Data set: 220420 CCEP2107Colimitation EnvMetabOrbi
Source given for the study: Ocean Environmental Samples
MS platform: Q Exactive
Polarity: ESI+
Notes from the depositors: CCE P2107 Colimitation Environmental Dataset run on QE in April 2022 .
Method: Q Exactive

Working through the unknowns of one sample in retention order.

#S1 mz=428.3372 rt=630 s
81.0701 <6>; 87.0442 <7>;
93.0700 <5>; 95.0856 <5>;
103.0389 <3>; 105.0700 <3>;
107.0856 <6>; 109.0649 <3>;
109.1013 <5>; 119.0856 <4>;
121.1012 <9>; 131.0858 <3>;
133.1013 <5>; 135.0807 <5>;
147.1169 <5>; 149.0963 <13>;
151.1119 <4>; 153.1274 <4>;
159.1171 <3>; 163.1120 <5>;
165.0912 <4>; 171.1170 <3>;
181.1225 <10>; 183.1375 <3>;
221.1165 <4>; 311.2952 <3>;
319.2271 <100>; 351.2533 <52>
Ion formula probably C24H46NO5+. This spectrum alone may not be enough to confirm it. Some main peaks are unassigned, so the spectrum may be mixed.

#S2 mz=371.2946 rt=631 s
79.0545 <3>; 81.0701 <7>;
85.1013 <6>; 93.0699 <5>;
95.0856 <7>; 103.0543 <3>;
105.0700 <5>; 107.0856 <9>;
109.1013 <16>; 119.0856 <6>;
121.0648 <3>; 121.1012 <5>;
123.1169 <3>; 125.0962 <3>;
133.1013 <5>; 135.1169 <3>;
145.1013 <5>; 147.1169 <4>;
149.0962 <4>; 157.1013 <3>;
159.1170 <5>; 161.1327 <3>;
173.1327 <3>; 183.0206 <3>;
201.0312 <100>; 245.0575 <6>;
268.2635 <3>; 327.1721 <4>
Likely formula C25H38O2 ([M+H]+, ion C25H39O2+). Some main peaks are unassigned, so the spectrum may be mixed.

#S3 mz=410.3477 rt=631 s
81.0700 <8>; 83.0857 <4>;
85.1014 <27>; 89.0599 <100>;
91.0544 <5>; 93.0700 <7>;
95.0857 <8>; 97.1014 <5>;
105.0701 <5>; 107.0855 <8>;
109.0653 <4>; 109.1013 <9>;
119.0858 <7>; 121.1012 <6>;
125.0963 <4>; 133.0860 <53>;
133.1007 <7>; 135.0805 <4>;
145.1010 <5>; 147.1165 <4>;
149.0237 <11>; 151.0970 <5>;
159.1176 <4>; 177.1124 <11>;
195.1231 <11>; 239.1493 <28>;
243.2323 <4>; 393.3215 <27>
Neutral losses: NH3 to 393.3215. [M+NH4]+ of C21H44O6; a weak lead is 2-[2-[2-[2-(2-undecoxyethoxy)ethoxy]ethoxy]ethoxy]ethanol, CCCCCCCCCCCOCCOCCOCCOCCOCCO or something close to it. Likely class: Organooxygen compounds.
Ranked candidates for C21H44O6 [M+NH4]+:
- 2-[2-[2-[2-(2-undecoxyethoxy)ethoxy]ethoxy]ethoxy]ethanol, CCCCCCCCCCCOCCOCCOCCOCCOCCO (0.62)
- CC(C)CCCCCCCCOCCOCCOCCOCCOCCO (0.05)
- something else (0.33)

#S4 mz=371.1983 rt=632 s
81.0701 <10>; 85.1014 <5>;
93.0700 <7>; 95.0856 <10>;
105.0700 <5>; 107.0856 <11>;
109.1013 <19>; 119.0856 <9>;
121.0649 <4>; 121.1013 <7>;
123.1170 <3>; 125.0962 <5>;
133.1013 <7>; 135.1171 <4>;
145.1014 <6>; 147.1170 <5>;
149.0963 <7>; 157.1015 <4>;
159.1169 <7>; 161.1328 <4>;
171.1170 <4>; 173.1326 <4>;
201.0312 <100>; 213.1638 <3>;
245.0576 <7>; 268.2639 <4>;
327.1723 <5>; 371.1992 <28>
Ion formula probably C21H32KO3+. Another ion of the same compound would help confirm this.

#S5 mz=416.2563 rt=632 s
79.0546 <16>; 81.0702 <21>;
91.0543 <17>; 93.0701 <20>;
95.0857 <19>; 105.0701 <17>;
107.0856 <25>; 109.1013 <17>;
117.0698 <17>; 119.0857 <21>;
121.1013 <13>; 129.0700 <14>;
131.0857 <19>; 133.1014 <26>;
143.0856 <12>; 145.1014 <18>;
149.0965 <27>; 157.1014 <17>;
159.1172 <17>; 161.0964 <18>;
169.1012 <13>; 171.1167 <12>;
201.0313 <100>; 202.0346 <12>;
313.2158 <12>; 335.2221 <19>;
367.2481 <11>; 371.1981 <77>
Neutral losses: C2H7N to 371.1981. Fragments with one fitting formula: 149.0965 C10H13O+, 131.0857 C10H11+, 119.0857 C9H11+, 109.1013 C8H13+, 107.0856 C8H11+, 95.0857 C7H11+, 93.0701 C7H9+, 81.0702 C6H9+. Ranked ion formulas (unconfirmed): C21H39NO5P+ 0.26. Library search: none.

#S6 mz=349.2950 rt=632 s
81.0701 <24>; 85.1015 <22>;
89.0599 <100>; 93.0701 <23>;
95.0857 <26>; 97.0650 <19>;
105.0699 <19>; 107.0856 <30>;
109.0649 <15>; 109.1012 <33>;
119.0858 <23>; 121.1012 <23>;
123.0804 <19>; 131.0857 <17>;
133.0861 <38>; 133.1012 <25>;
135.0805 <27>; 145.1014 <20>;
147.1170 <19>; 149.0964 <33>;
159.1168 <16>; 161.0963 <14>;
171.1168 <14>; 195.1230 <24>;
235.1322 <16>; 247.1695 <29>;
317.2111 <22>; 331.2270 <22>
Likely formula C19H40O5 ([M+H]+, ion C19H41O5+). Likely class: Organooxygen compounds. A better scan would help confirm this.
Ranked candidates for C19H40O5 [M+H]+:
- 2-[2-[2-(2-undecoxyethoxy)ethoxy]ethoxy]ethanol, CCCCCCCCCCCOCCOCCOCCOCCO (0.24)
- something else (0.76)

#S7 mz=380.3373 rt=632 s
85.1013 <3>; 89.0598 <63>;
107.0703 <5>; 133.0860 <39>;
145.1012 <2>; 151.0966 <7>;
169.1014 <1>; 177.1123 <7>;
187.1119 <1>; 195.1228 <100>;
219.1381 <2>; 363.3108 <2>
[M+NH4]+ of C20H42O5; a weak lead is 3,6,9,12-Tetraoxatetracosan-1-ol, CCCCCCCCCCCCOCCOCCOCCOCCO or something close to it. Likely class: Organooxygen compounds.
Ranked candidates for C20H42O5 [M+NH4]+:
- 3,6,9,12-Tetraoxatetracosan-1-ol, CCCCCCCCCCCCOCCOCCOCCOCCO (0.69)
- 2-[2-[2-(2-dodecan-2-yloxyethoxy)ethoxy]ethoxy]ethanol, CCCCCCCCCCC(C)OCCOCCOCCOCCO (0.09)
- 2-[2-[2-(2-dodecan-3-yloxyethoxy)ethoxy]ethoxy]ethanol, CCCCCCCCCC(CC)OCCOCCOCCOCCO (0.06)
- something else (0.16)

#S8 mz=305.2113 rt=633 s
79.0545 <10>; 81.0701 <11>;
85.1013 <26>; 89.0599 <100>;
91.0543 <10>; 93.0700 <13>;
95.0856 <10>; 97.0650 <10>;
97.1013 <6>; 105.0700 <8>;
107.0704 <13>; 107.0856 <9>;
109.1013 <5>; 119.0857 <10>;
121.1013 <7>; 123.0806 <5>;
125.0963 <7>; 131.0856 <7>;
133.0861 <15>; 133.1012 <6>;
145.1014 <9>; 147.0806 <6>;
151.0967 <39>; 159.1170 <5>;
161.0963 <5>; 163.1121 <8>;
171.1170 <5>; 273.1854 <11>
Neutral losses: CH4O to 273.1854. Likely formula C19H28O3 ([M+H]+, ion C19H29O3+).
